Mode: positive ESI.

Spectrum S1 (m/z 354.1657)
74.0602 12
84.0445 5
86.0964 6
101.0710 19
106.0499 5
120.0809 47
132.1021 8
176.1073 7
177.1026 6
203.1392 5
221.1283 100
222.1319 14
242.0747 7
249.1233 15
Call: [M+H]+ of C16H23N3O6; probably Thr-Phe-Ser, CC(O)C(N)C(=O)NC(Cc1ccccc1)C(=O)NC(CO)C(=O)O or a near isomer. (p = 0.74). Retention 0.6 min.
Assigned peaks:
74.0602 = C3H8NO+
84.0445 = C4H6NO+
86.0964 = C5H12N+
101.0710 = C4H9N2O+
106.0499 = C3H8NO3+
120.0809 = C8H10N+
132.1021 = C6H14NO2+
176.1073 = C11H14NO+
177.1026 = C10H13N2O+
203.1392 = C9H19N2O3+
221.1283 = C12H17N2O2+
249.1233 = C13H17N2O3+
Candidates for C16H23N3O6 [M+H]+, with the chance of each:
Thr-Phe-Ser, CC(O)C(N)C(=O)NC(Cc1ccccc1)C(=O)NC(CO)C(=O)O: 0.74
none of these: 0.26

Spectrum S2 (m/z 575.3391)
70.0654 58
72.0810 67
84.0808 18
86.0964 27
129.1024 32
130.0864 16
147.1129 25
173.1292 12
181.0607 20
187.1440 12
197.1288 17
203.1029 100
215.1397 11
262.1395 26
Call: C25H47N6O9+; most likely C25H46N6O9 as [M+H]+. No structure assigned. A better scan would help confirm this. (p = 0.90). Retention 0.7 min.
Assigned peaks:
70.0654 = C4H8N+
72.0810 = C4H10N+
84.0808 = C5H10N+
86.0964 = C5H12N+
129.1024 = C6H13N2O+
130.0864 = C6H12NO2+
147.1129 = C6H15N2O2+
173.1292 = C8H17N2O2+
181.0607 = C8H9N2O3+
187.1440 = C9H19N2O2+
197.1288 = C10H17N2O2+
203.1029 = C8H15N2O4+
215.1397 = C10H19N2O3+
262.1395 = C10H20N3O5+

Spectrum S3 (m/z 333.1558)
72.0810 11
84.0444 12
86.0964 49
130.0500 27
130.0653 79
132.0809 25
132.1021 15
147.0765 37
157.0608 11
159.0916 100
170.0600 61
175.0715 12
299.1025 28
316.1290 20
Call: Tentatively tryptophylglutamine, NC(=O)CCC(NC(=O)C(N)Cc1c[nH]c2ccccc12)C(=O)O or a related isomer (C16H20N4O4, [M+H]+). Likely class: Carboxylic acids and derivatives. (p = 0.54). Retention 0.7 min.
Assigned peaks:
72.0810 = C4H10N+
84.0444 = C4H6NO+
86.0964 = C5H12N+
130.0500 = C5H8NO3+
130.0653 = C9H8N+
132.0809 = C9H10N+
132.1021 = C6H14NO2+
147.0765 = C5H11N2O3+
157.0608 = C6H9N2O3+
159.0916 = C10H11N2+
170.0600 = C11H8NO+
175.0715 = C6H11N2O4+
316.1290 = C16H18N3O4+
Candidates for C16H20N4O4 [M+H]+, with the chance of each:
tryptophylglutamine, NC(=O)CCC(NC(=O)C(N)Cc1c[nH]c2ccccc12)C(=O)O: 0.54
Tryptophyl-Gamma-glutamate, NC(CCC(=O)NC(=O)C(N)Cc1c[nH]c2ccccc12)C(=O)O: 0.03
none of these: 0.43

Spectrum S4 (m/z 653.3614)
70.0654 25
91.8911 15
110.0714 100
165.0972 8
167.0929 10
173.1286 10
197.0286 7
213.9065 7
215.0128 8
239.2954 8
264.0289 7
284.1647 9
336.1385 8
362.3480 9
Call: Fragments with one fitting formula: 173.1286 C8H17N2O2+, 167.0929 C7H11N4O+, 110.0714 C5H8N3+, 70.0654 C4H8N+. Retention 0.8 min.

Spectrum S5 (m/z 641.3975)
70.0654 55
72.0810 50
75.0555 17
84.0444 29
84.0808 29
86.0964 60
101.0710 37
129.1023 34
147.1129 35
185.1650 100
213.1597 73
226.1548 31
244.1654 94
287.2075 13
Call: Fragments with one fitting formula: 147.1129 C6H15N2O2+, 129.1023 C6H13N2O+, 101.0710 C4H9N2O+, 86.0964 C5H12N+, 84.0808 C5H10N+, 84.0444 C4H6NO+, 75.0555 C2H7N2O+, 72.0810 C4H10N+, 70.0654 C4H8N+. Retention 0.8 min.

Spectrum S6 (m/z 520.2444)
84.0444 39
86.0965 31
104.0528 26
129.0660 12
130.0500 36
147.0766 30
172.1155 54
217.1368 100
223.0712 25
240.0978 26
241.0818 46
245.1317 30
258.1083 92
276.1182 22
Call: Fragments with one fitting formula: 147.0766 C5H11N2O3+, 130.0500 C5H8NO3+, 129.0660 C5H9N2O2+, 86.0965 C5H12N+, 84.0444 C4H6NO+. Retention 0.9 min.

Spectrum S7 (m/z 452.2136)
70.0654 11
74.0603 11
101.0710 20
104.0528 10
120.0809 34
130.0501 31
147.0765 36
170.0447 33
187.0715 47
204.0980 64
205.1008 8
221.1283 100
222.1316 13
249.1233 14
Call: C20H30N5O7+; most likely C20H29N5O7 as [M+H]+. No structure assigned. (p = 0.78). Retention 0.9 min.
Assigned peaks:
70.0654 = C4H8N+
74.0603 = C3H8NO+
101.0710 = C4H9N2O+
120.0809 = C8H10N+
130.0501 = C5H8NO3+
147.0765 = C5H11N2O3+
170.0447 = C7H8NO4+
187.0715 = C7H11N2O4+
204.0980 = C7H14N3O4+
221.1283 = C12H17N2O2+
249.1233 = C13H17N2O3+
Candidates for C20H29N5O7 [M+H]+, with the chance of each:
CC(O)C(N)C(=O)NC(Cc1ccccc1)C(=O)NCC(=O)NC(CCC(N)=O)C(=O)O (in silico): 0.09
CC(O)C(NC(=O)C(Cc1ccccc1)NC(=O)CN)C(=O)NC(CCC(N)=O)C(=O)O: 0.07
NC(=O)CCC(NC(=O)CNC(=O)C(Cc1ccccc1)NC(=O)C(N)CCO)C(=O)O (in silico): 0.05
none of these: 0.79

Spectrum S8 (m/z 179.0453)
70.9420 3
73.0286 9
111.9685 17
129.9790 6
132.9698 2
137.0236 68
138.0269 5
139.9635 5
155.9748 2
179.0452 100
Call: Fragments with one fitting formula: 73.0286 C3H5O2+. Tentative formulas, best first: C8H7N2O3+ (27% of fragment height). Retention 1.1 min.

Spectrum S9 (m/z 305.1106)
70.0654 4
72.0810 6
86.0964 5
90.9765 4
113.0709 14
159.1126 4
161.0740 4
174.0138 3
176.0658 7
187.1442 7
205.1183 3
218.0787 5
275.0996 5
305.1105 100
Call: C13H18N2NaO5+; most likely C13H18N2O5 as [M+Na]+. No structure assigned. This ion alone may not settle the call. (p = 0.89). Retention 1.2 min.
Assigned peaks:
70.0654 = C4H8N+
72.0810 = C4H10N+
86.0964 = C5H12N+
113.0709 = C5H9N2O+
159.1126 = C7H15N2O2+
218.0787 = C10H13NNaO3+
275.0996 = C12H16N2NaO4+
305.1105 = C13H18N2NaO5+ precursor

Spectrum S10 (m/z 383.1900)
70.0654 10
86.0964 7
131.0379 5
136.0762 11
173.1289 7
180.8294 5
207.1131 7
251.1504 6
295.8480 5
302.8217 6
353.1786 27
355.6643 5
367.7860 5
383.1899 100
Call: Precursor loses CH2O to 353.1786. Fragments with one fitting formula: 173.1289 C8H17N2O2+, 136.0762 C8H10NO+, 86.0964 C5H12N+, 70.0654 C4H8N+. Retention 1.3 min.

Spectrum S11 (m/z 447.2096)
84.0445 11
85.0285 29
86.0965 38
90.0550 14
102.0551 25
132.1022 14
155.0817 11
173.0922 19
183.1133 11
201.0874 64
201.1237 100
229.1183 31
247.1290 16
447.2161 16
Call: Fragments with one fitting formula: 173.0922 C7H13N2O3+, 155.0817 C7H11N2O2+, 132.1022 C6H14NO2+, 102.0551 C4H8NO2+, 90.0550 C3H8NO2+, 86.0965 C5H12N+, 85.0285 C4H5O2+, 84.0445 C4H6NO+. Retention 1.3 min.

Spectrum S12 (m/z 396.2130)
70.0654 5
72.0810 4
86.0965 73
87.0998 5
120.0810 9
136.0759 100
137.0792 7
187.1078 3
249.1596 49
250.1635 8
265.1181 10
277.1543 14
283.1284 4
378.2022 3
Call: Tentatively Leu-Tyr-Thr, CC(C)CC(N)C(=O)NC(Cc1ccc(O)cc1)C(=O)NC(C(=O)O)C(C)O or a related isomer (C19H29N3O6, [M+H]+). (p = 0.51). Retention 1.4 min.
Assigned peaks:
70.0654 = C4H8N+
86.0965 = C5H12N+
120.0810 = C8H10N+
136.0759 = C8H10NO+
249.1596 = C14H21N2O2+
265.1181 = C13H17N2O4+
277.1543 = C15H21N2O3+

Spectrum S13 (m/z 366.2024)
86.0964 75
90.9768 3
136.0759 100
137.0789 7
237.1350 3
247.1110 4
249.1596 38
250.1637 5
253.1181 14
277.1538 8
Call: Tentatively Ile-Tyr-Ala, CCC(C)C(N)C(=O)NC(Cc1ccc(O)cc1)C(=O)NC(C)C(=O)O or a related isomer (C18H27N3O5, [M+H]+). (p = 0.50). Retention 1.4 min.
Assigned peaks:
86.0964 = C5H12N+
136.0759 = C8H10NO+
249.1596 = C14H21N2O2+
253.1181 = C12H17N2O4+
277.1538 = C15H21N2O3+

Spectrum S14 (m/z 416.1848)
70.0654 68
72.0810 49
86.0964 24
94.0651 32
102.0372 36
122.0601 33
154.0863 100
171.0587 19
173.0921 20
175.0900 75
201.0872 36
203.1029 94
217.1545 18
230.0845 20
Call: Tentative formulas, best first: C18H30N3O6S+ (97% of fragment height). The first would be C18H29N3O6S as [M+H]+. Under C18H30N3O6S+: assigned ions: 230.0845 C10H16NO3S+, 217.1545 C10H21N2O3+, 203.1029 C8H15N2O4+, 201.0872 C8H13N2O4+, 175.0900 C7H15N2OS+, 173.0921 C7H13N2O3+, 171.0587 C7H11N2OS+, 154.0863 C8H12NO2+, 122.0601 C7H8NO+, 102.0372 C4H8NS+, 94.0651 C6H8N+, 86.0964 C5H12N+, 72.0810 C4H10N+, 70.0654 C4H8N+. Retention 1.4 min.

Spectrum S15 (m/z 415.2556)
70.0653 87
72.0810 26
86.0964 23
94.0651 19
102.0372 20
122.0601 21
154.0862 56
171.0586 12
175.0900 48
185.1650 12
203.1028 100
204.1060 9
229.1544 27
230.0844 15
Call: Fragments with one fitting formula: 154.0862 C8H12NO2+, 122.0601 C7H8NO+, 94.0651 C6H8N+, 86.0964 C5H12N+, 72.0810 C4H10N+, 70.0653 C4H8N+. Retention 1.4 min.

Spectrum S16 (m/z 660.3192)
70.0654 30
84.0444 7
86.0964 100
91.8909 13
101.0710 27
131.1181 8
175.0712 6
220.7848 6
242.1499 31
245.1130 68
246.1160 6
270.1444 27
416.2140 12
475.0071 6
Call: Tentative composition C27H46N7O12+. This spectrum alone may not be enough to confirm it. (p = 0.65). Retention 1.4 min.
Assigned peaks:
70.0654 = C4H8N+
84.0444 = C4H6NO+
86.0964 = C5H12N+
101.0710 = C4H9N2O+
131.1181 = C6H15N2O+
175.0712 = C6H11N2O4+
242.1499 = C11H20N3O3+
245.1130 = C10H17N2O5+
270.1444 = C12H20N3O4+

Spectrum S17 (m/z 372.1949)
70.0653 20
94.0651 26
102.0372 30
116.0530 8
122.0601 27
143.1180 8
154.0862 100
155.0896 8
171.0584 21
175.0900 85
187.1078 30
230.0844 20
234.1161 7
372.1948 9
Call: Tentative composition C17H30N3O4S+. (p = 0.88). Retention 1.4 min.
Assigned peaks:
70.0653 = C4H8N+
94.0651 = C6H8N+
102.0372 = C4H8NS+
116.0530 = C5H10NS+
122.0601 = C7H8NO+
143.1180 = C7H15N2O+
154.0862 = C8H12NO2+
171.0584 = C7H11N2OS+
175.0900 = C7H15N2OS+
187.1078 = C8H15N2O3+
230.0844 = C10H16NO3S+
234.1161 = C10H20NO3S+
372.1948 = C17H30N3O4S+ precursor

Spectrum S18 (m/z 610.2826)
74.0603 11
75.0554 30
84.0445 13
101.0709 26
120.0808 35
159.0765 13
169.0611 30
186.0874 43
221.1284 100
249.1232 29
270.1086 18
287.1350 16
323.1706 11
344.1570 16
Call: Fragments with one fitting formula: 169.0611 C7H9N2O3+, 159.0765 C6H11N2O3+, 120.0808 C8H10N+, 101.0709 C4H9N2O+, 84.0445 C4H6NO+, 75.0554 C2H7N2O+, 74.0603 C3H8NO+. Tentative formulas, best first: C26H40N7O10+ (100% of fragment height). Retention 1.4 min.

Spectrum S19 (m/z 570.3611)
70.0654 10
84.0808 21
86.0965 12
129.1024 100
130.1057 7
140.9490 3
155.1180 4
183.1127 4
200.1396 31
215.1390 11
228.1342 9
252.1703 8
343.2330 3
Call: Fragments with one fitting formula: 129.1024 C6H13N2O+, 86.0965 C5H12N+, 84.0808 C5H10N+, 70.0654 C4H8N+. Retention 1.4 min.

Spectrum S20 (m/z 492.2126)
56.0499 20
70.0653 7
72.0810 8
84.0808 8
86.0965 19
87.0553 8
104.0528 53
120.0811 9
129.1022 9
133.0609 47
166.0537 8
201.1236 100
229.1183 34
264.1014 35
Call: Fragments with one fitting formula: 129.1022 C6H13N2O+, 120.0811 C8H10N+, 87.0553 C3H7N2O+, 86.0965 C5H12N+, 84.0808 C5H10N+, 72.0810 C4H10N+, 70.0653 C4H8N+, 56.0499 C3H6N+. Retention 1.5 min.

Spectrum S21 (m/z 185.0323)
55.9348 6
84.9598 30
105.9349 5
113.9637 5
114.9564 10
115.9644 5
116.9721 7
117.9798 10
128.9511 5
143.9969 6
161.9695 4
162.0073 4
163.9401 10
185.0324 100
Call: Reads as inorganic or metal-containing ion. (p = 0.80). Retention 1.5 min.

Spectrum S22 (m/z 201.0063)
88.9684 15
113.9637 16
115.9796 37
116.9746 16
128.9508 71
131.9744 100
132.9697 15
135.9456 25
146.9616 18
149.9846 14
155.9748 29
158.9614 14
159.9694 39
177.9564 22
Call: Reads as inorganic or metal-containing ion. (p = 0.65). Retention 1.5 min.

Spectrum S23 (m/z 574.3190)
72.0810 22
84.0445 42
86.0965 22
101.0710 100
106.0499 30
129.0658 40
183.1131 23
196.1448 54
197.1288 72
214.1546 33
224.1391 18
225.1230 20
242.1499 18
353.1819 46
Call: Fragments with one fitting formula: 129.0658 C5H9N2O2+, 106.0499 C3H8NO3+, 101.0710 C4H9N2O+, 86.0965 C5H12N+, 84.0445 C4H6NO+, 72.0810 C4H10N+. Tentative formulas, best first: C24H44N7O9+ (96% of fragment height). Retention 1.6 min.

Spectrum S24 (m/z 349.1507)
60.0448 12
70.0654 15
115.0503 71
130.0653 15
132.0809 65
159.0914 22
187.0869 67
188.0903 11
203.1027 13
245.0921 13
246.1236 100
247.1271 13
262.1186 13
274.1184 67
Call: Tentatively NC(CO)C(=O)NC(Cc1c[nH]c2ccccc12)C(=O)NCC(=O)O or a related isomer (C16H20N4O5, [M+H]+). (p = 0.70). Retention 1.6 min.
Assigned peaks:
60.0448 = C2H6NO+
70.0654 = C4H8N+
115.0503 = C4H7N2O2+
130.0653 = C9H8N+
132.0809 = C9H10N+
159.0914 = C10H11N2+
187.0869 = C11H11N2O+
203.1027 = C8H15N2O4+
245.0921 = C13H13N2O3+
246.1236 = C13H16N3O2+
262.1186 = C13H16N3O3+
274.1184 = C14H16N3O3+
Candidates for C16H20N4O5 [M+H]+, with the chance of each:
NC(CO)C(=O)NC(Cc1c[nH]c2ccccc12)C(=O)NCC(=O)O: 0.70
none of these: 0.30

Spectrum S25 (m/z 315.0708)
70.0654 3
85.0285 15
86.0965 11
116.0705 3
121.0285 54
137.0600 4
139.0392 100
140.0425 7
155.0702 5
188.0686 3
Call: Precursor loses C6H8O6 to 139.0392. Fragments with one fitting formula: 139.0392 C7H7O3+, 86.0965 C5H12N+, 85.0285 C4H5O2+. Retention 1.7 min.

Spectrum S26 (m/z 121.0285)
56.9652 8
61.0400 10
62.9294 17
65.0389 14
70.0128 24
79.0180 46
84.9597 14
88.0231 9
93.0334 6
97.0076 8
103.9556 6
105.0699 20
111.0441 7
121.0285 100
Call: Tentative composition C7H5O2+. Retention 1.7 min.

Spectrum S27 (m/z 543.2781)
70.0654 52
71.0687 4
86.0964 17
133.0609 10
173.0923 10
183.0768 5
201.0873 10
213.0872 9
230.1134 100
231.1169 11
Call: Fragments with one fitting formula: 173.0923 C7H13N2O3+, 86.0964 C5H12N+, 70.0654 C4H8N+. Retention 1.7 min.

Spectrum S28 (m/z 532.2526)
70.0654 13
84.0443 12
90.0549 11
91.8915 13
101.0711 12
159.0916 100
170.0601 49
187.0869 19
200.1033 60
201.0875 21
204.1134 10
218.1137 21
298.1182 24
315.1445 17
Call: Fragments with one fitting formula: 159.0916 C10H11N2+, 101.0711 C4H9N2O+, 90.0549 C3H8NO2+, 84.0443 C4H6NO+, 70.0654 C4H8N+. Retention 1.8 min.

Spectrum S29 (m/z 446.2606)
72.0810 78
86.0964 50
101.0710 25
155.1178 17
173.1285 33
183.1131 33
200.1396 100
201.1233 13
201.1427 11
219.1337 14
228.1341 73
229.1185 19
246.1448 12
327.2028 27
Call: Tentative composition C19H36N5O7+. (p = 0.80). Retention 1.8 min.
Assigned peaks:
72.0810 = C4H10N+
86.0964 = C5H12N+
101.0710 = C4H9N2O+
155.1178 = C8H15N2O+
173.1285 = C8H17N2O2+
183.1131 = C9H15N2O2+
200.1396 = C9H18N3O2+
201.1233 = C9H17N2O3+
219.1337 = C9H19N2O4+
228.1341 = C10H18N3O3+
229.1185 = C10H17N2O4+
246.1448 = C10H20N3O4+
327.2028 = C15H27N4O4+

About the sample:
Organism: Homo sapiens
Acquired on: Q Exactive
Preparation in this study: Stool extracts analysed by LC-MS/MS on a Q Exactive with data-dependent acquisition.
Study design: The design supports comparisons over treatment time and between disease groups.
Sample metadata: clinical group: Crohn's disease; material: feces; time: week 0
Data set: Untargeted Metabolomics Samples UCSD
